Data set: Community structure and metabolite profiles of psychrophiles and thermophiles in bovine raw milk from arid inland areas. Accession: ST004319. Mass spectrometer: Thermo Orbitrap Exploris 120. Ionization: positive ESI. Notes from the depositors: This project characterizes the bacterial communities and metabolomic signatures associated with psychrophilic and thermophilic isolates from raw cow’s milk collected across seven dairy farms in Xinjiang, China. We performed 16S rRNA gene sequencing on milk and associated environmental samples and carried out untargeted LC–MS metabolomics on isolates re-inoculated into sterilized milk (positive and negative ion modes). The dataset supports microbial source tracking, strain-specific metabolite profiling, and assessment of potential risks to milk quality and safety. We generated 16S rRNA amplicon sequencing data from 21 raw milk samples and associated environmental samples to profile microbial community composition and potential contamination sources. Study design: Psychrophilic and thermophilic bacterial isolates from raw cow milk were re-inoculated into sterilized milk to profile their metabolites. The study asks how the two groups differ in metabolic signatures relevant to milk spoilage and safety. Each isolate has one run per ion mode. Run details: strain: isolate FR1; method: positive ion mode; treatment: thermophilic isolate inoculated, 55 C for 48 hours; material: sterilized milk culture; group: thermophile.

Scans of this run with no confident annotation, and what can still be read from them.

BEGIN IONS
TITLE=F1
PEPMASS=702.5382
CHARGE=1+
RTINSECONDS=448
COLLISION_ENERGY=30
85.1013 26
87.0443 129 C4H7O2+
89.0600 999 C4H9O2+
90.0634 24
115.0755 20
117.0913 43 C6H13O2+
130.0867 125
131.0705 29
133.0863 598 C6H13O3+
134.0896 26
177.1128 96 C8H17O4+
184.0741 94
END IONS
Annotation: Ion formula probably C35H76NO12+.
Ranked candidates for C35H72O12 [M+NH4]+: CCCCCCCCCCCCCOCCOCCOCCOCCOCCOCCOCCOCCOCCOCCOCCO (41%); something else (59%)

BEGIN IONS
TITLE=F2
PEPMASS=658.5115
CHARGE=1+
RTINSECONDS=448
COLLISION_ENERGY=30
71.0859 49 C5H11+
85.1015 44 C6H13+
87.0442 87 C4H7O2+
89.0600 999 C4H9O2+
103.0764 21
130.0868 42
133.0863 584 C6H13O3+
177.1116 91
553.1253 20
554.1060 32
557.1246 23
591.5006 25
599.1399 182
END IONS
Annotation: C33H72NO11+; most likely C33H68O11 as [M+NH4]+. No structure assigned. Class: Organooxygen compounds.
Ranked candidates for C33H68O11 [M+NH4]+: C13-Alcohol-10-ethoxylate, CCCCCCCCCCCCCOCCOCCOCCOCCOCCOCCOCCOCCOCCOCCO (23%); CCCCCCCCCCCC(C)OCCOCCOCCOCCOCCOCCOCCOCCOCCOCCO (20%); CC(C)CCCCCCCCCCOCCOCCOCCOCCOCCOCCOCCOCCOCCOCCO (5%); something else (52%)

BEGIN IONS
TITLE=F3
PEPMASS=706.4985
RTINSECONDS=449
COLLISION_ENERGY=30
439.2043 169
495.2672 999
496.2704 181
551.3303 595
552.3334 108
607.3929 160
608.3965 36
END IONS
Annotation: Candidate ion formulas, none certain: C44H69NO4P+, score 0.18.

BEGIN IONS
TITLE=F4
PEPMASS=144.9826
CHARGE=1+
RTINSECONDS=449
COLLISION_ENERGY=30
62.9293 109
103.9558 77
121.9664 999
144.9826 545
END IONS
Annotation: Reads as inorganic or metal-containing ion.

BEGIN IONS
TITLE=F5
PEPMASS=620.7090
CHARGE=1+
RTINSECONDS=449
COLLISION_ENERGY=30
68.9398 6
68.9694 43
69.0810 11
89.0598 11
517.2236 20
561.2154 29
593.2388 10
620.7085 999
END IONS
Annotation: Reads as inorganic or metal-containing ion. A better scan would help confirm this.

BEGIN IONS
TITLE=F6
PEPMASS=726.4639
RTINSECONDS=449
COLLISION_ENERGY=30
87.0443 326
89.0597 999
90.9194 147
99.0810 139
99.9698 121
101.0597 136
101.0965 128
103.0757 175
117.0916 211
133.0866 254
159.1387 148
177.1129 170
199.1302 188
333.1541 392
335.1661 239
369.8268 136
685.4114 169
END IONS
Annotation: By mass alone: 159.1387 C9H19O2+, 133.0866 C6H13O3+, 117.0916 C6H13O2+, 103.0757 C5H11O2+, 101.0965 C6H13O+, 101.0597 C5H9O2+, 99.0810 C6H11O+, 89.0597 C4H9O2+, 87.0443 C4H7O2+. Possible markers: 133.0866 (polyethylene glycol unit), 89.0597 (polyethylene glycol unit).

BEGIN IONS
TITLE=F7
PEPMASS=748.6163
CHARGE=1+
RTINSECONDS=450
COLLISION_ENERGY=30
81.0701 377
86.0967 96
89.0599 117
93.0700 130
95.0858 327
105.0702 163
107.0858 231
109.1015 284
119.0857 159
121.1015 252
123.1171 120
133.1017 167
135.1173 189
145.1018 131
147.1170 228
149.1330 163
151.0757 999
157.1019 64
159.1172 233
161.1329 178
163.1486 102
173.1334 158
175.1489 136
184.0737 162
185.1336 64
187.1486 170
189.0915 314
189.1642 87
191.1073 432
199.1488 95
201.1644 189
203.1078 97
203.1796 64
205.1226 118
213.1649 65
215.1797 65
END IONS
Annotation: By mass alone: 173.1334 C13H17+, 163.1486 C12H19+, 161.1329 C12H17+, 159.1172 C12H15+, 157.1019 C12H13+, 151.0757 C9H11O2+, 149.1330 C11H17+, 147.1170 C11H15+, 145.1018 C11H13+, 135.1173 C10H15+, 133.1017 C10H13+, 123.1171 C9H15+, 121.1015 C9H13+, 119.0857 C9H11+, 109.1015 C8H13+, 107.0858 C8H11+, 105.0702 C8H9+, 95.0858 C7H11+, 93.0700 C7H9+, 89.0599 C4H9O2+, 86.0967 C5H12N+, 81.0701 C6H9+.

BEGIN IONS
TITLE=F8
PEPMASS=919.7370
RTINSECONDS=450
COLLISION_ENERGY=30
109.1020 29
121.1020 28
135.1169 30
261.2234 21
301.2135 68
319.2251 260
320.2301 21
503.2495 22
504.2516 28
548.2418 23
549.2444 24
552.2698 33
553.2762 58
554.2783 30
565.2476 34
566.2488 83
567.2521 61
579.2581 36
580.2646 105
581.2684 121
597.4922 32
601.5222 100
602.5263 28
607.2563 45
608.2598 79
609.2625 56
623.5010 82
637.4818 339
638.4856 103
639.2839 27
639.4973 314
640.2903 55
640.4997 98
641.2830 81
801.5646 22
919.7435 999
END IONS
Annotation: Ion formula probably C57H100NaO7+.

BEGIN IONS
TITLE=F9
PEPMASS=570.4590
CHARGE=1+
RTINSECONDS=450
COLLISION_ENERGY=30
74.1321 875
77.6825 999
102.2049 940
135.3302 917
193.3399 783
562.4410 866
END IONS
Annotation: Ion formula C29H64NO9+; adduct and structure open. A better scan would help confirm this. Much of the strong signal is not assigned to this ion.
